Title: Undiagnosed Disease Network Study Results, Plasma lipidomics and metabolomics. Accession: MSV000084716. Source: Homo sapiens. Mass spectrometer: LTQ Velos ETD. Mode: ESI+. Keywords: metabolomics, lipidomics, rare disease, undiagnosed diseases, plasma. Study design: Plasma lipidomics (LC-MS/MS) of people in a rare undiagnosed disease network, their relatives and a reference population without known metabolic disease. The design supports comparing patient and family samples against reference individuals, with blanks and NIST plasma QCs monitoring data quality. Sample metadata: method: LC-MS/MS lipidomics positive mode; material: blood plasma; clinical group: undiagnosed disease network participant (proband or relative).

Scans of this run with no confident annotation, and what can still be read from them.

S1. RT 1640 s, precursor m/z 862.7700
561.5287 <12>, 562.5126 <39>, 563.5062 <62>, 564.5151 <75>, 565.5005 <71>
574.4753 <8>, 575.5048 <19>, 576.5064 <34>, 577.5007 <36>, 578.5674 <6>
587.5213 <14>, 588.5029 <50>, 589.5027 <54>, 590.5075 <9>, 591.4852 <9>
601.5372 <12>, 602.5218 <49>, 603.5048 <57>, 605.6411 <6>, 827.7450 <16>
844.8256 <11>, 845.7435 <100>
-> Best ion formula, uncertain: C54H102NO6+. What was isolated is the M+2 isotope of that ion.

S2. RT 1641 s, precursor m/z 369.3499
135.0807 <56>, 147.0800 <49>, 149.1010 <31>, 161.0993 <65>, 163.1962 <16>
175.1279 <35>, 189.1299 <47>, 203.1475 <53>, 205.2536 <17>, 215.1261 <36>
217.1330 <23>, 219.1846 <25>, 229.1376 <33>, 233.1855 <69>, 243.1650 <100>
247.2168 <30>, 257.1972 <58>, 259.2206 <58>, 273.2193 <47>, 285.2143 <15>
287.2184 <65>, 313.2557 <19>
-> The ion is C27H45+. A better scan would help confirm this. Some main peaks are unassigned, so the spectrum may be mixed.

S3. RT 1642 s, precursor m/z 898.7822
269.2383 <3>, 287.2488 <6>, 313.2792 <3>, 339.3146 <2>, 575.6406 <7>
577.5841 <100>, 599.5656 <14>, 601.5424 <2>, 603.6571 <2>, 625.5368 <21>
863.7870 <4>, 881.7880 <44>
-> Best ion formula, uncertain: C57H104NO6+.

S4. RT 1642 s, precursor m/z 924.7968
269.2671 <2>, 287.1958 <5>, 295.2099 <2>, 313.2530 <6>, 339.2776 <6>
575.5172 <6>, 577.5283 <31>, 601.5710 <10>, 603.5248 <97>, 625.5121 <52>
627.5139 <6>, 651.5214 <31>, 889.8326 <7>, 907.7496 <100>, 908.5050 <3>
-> The ion is C59H106NO6+. A better scan would help confirm this.

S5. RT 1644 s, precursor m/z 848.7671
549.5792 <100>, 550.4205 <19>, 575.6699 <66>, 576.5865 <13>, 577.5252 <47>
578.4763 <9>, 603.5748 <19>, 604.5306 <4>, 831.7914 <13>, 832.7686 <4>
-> Best ion formula, uncertain: C53H102NO6+.

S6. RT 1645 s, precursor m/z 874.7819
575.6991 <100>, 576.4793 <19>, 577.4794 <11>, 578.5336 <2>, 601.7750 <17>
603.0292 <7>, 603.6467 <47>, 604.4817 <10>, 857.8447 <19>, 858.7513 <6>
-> Best ion formula, uncertain: C55H104NO6+.

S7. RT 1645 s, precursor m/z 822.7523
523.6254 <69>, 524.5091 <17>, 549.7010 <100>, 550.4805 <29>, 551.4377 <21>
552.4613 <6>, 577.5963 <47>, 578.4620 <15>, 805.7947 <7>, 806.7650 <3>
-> Best ion formula, uncertain: C51H100NO6+.

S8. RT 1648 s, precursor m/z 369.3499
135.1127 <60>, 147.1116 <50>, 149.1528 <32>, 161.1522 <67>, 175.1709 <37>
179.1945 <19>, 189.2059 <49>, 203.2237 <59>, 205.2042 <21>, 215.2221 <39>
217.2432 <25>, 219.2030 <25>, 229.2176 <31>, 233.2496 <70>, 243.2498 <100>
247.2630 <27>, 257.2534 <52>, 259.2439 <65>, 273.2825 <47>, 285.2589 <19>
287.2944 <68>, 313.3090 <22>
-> The ion is C27H45+. A better scan would help confirm this. Some main peaks are unassigned, so the spectrum may be mixed.

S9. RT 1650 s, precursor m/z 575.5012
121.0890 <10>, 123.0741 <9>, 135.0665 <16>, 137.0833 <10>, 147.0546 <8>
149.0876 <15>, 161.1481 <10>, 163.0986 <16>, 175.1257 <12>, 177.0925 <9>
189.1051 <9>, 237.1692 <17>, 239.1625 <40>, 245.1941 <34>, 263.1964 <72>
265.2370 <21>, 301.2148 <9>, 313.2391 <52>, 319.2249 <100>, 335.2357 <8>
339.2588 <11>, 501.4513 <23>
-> The ion is C37H67O4+. A better scan would help confirm this.

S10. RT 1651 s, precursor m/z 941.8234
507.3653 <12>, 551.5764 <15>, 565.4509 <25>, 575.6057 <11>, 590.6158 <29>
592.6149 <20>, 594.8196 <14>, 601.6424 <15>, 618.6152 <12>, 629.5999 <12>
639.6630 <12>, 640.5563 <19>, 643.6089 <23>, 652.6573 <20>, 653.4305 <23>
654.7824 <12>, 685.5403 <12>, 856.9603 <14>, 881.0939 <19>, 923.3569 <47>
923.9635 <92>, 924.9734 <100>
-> Best ion formula, uncertain: C59H109N2O6+. This ion alone may not settle the call.

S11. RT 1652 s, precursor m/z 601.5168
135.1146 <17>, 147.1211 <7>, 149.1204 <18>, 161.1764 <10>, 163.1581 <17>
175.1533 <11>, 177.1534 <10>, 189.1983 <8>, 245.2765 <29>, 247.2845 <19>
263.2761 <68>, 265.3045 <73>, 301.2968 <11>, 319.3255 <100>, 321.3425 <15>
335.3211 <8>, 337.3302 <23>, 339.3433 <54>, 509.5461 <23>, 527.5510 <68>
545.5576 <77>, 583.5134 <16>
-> Best ion formula, uncertain: C39H69O4+. Some main peaks are unassigned, so the spectrum may be mixed.

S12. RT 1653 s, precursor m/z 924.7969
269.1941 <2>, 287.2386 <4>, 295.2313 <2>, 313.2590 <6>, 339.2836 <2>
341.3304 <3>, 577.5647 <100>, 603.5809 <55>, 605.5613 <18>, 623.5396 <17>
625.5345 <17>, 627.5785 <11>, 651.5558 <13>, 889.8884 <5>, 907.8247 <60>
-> The ion is C59H106NO6+.

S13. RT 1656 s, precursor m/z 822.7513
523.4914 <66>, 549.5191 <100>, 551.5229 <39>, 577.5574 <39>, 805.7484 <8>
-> Best ion formula, uncertain: C51H100NO6+. A better scan would help confirm this.

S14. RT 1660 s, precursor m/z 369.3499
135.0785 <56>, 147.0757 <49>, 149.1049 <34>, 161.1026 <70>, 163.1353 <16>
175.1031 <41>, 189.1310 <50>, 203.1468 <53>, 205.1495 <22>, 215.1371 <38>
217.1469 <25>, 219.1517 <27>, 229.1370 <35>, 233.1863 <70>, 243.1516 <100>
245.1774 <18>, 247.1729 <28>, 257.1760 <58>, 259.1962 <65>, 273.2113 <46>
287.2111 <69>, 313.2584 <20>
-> The ion is C27H45+. A better scan would help confirm this. Some main peaks are unassigned, so the spectrum may be mixed.

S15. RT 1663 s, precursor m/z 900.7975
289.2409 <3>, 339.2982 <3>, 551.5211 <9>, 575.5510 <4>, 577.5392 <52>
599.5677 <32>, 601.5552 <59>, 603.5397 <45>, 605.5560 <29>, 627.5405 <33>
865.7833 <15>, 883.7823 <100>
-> The ion is C57H106NO6+.
